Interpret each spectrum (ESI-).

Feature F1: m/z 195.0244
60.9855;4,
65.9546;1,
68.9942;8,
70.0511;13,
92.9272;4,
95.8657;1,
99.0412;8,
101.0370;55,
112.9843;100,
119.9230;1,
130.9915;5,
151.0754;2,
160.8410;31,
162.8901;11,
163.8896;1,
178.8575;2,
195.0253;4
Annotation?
Likely inorganic or metal-containing ion. (p = 0.80). Retention time: 36.6 min. Energy setting: 21.5.

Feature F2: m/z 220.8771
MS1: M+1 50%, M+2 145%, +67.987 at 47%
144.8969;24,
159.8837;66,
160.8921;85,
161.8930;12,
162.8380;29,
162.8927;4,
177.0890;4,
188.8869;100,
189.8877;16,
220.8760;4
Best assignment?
Likely inorganic or metal-containing ion. (p = 0.80). Retention time: 36.6 min. Energy setting: 21.5.

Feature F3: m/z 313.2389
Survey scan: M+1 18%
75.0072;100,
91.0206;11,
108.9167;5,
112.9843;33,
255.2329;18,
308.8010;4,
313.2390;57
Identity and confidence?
Likely formula C18H34O4 ([M-H]-, ion C18H33O4-). Much of the strong signal is not assigned to this ion. Retention time: 36.6 min. Energy setting: 21.5.

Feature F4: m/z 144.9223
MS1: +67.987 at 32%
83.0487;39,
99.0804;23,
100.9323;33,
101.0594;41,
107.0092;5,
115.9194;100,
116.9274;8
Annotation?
Likely inorganic or metal-containing ion. (p = 0.80). Retention time: 36.7 min. Energy setting: 21.5.

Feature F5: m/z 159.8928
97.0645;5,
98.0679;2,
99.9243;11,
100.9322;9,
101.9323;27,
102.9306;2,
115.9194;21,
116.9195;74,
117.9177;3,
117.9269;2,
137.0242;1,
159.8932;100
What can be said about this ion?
Likely inorganic or metal-containing ion. (p = 0.80) The spectrum may be mixed. Retention time: 36.6 min. Energy setting: 21.5.

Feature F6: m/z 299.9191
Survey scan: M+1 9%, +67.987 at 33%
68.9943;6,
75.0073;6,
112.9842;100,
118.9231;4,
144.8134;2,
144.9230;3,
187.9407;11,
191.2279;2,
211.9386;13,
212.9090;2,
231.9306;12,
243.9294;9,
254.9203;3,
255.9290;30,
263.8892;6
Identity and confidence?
Likely inorganic or metal-containing ion. (p = 0.80). Retention time: 36.7 min. Energy setting: 21.5.

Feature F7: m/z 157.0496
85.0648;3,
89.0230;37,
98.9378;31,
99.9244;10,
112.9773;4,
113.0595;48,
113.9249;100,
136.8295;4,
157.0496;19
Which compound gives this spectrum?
Likely inorganic or metal-containing ion. A better scan would help confirm this. (p = 0.78) The spectrum may be mixed. Retention time: 36.7 min. Energy setting: 21.5.

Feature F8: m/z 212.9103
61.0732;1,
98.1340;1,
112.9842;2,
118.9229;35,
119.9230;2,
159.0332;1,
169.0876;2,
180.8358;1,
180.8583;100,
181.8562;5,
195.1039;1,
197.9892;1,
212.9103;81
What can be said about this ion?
Likely inorganic or metal-containing ion. (p = 0.80) The spectrum may be mixed. Retention time: 36.7 min. Energy setting: 21.5.

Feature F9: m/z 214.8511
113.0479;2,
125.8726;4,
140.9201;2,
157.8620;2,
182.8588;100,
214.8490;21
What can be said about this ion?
Likely inorganic or metal-containing ion. (p = 0.65) The spectrum may be mixed. Retention time: 36.7 min. Energy setting: 21.5.

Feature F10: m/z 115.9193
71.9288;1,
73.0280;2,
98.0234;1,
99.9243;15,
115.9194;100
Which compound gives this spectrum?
Likely inorganic or metal-containing ion. (p = 0.80). Retention time: 36.7 min. Energy setting: 21.5.

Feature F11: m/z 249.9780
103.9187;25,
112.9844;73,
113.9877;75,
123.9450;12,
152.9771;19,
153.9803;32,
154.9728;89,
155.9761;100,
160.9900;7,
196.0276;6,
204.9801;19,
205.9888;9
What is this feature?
Likely inorganic or metal-containing ion. (p = 0.80) The spectrum may be mixed. Retention time: 36.6 min. Energy setting: 21.5.

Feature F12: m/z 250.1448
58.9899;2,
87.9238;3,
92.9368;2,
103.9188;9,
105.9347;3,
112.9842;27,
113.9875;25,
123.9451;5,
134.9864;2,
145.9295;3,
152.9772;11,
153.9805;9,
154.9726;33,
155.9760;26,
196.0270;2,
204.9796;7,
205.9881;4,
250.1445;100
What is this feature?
Likely inorganic or metal-containing ion. (p = 0.80) The spectrum may be mixed. Retention time: 36.7 min. Energy setting: 21.5.

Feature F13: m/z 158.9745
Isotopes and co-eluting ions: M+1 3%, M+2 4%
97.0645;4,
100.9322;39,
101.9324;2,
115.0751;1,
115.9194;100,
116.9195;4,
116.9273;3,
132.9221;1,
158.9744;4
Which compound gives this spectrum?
Likely inorganic or metal-containing ion. (p = 0.80). Retention time: 36.7 min. Energy setting: 21.5.

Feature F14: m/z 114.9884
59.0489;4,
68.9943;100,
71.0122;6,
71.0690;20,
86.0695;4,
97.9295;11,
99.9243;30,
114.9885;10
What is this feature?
Likely inorganic or metal-containing ion. A better scan would help confirm this. (p = 0.78). Retention time: 36.7 min. Energy setting: 21.5.

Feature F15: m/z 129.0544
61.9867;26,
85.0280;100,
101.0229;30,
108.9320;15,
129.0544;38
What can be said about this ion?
Ion formula probably C6H9O3-. The spectrum may be mixed. Retention time: 36.7 min. Energy setting: 21.5.

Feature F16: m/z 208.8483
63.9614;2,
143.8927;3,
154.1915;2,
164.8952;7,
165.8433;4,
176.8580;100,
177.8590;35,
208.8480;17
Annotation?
Likely inorganic or metal-containing ion. (p = 0.80). Retention time: 36.7 min. Energy setting: 21.5.

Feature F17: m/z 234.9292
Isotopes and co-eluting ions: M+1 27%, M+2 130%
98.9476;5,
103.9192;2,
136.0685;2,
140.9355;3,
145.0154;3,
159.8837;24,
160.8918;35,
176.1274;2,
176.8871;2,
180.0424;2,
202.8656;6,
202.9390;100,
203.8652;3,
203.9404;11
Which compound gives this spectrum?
Likely inorganic or metal-containing ion. (p = 0.80). Retention time: 36.7 min. Energy setting: 21.5.

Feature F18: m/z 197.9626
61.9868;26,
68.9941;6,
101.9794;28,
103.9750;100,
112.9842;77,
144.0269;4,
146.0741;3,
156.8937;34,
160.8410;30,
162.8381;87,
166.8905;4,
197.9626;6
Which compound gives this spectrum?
Likely inorganic or metal-containing ion. (p = 0.80) The spectrum may be mixed. Retention time: 36.7 min. Energy setting: 21.5.

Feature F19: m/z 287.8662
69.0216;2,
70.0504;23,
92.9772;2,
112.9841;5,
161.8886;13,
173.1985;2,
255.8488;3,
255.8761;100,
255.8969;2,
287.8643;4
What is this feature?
Likely inorganic or metal-containing ion. A better scan would help confirm this. (p = 0.78). Retention time: 36.7 min. Energy setting: 21.5.

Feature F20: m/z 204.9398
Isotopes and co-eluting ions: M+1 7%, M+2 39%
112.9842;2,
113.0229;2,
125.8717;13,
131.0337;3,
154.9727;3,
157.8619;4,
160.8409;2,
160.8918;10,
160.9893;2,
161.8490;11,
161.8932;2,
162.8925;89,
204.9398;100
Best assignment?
Likely inorganic or metal-containing ion. (p = 0.80). Retention time: 36.7 min. Energy setting: 21.5.

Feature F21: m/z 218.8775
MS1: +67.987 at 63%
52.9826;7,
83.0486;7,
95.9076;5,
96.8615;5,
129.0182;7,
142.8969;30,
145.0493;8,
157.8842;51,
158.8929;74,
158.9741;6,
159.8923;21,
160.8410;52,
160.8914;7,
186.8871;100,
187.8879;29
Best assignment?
Likely inorganic or metal-containing ion. (p = 0.80). Retention time: 36.6 min. Energy setting: 21.5.

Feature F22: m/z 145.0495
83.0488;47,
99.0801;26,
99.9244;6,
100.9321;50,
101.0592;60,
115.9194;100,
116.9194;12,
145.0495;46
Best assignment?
Likely inorganic or metal-containing ion. A better scan would help confirm this. (p = 0.78) The spectrum may be mixed. Retention time: 36.7 min. Energy setting: 21.5.

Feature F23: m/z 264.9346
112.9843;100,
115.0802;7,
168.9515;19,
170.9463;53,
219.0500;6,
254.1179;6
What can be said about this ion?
Likely inorganic or metal-containing ion. (p = 0.80). Retention time: 36.7 min. Energy setting: 21.5.

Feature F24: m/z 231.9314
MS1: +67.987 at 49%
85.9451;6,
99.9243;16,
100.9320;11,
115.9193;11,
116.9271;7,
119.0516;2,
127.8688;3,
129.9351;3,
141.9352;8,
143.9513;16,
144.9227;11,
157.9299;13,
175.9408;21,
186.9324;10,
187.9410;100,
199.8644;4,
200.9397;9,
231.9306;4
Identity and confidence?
Likely inorganic or metal-containing ion. (p = 0.80). Retention time: 36.7 min. Energy setting: 21.5.

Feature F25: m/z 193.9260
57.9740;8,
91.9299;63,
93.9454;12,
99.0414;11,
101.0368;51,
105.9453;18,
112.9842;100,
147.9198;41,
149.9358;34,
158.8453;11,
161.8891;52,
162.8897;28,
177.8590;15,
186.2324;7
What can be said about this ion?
Likely inorganic or metal-containing ion. (p = 0.80) The spectrum may be mixed. Retention time: 36.6 min. Energy setting: 21.5.

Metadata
Source: Solanum lycopersicum
MS platform: Thermo Q Exactive Plus Orbitrap
Preparation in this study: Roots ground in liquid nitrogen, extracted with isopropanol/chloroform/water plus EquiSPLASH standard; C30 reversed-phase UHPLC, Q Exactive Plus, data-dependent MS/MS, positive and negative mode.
Run details: extract: isopropanol/chloroform/methanol lipid extraction; method: C30 reversed phase, negative mode; strain: Moneymaker; treatment: control (no waterlogging); material: roots
Dataset: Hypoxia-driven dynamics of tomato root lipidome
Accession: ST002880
